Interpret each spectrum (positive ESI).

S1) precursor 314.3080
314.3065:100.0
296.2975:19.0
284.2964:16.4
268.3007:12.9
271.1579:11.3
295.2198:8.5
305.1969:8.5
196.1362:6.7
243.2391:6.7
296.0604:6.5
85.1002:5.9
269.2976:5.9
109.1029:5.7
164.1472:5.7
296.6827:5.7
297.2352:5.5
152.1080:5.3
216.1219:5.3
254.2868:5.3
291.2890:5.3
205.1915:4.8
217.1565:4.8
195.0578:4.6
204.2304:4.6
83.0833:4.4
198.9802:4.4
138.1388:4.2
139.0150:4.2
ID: Ion formula C19H40NO2+; adduct and structure open. A better scan would help confirm this. RT 463 s.

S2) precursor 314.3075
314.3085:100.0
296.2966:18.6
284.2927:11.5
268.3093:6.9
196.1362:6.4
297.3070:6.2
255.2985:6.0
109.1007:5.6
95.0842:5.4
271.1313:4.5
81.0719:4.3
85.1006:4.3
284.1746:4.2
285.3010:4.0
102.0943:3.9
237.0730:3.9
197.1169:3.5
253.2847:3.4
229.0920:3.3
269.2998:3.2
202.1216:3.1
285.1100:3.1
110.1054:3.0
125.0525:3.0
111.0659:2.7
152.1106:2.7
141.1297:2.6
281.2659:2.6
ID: Tentative composition C19H40NO2+. RT 464 s.

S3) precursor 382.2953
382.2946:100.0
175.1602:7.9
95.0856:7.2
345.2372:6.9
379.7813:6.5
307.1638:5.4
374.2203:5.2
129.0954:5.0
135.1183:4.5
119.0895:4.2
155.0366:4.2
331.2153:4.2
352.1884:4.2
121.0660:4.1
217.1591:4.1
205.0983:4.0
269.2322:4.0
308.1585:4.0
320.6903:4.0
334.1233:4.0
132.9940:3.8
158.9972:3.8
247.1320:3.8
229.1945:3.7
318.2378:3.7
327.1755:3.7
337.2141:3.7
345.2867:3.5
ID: Tentative composition C22H40NO4+. RT 464 s.

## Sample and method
Species: Mus musculus
Mass spectrometer: maXis
Preparation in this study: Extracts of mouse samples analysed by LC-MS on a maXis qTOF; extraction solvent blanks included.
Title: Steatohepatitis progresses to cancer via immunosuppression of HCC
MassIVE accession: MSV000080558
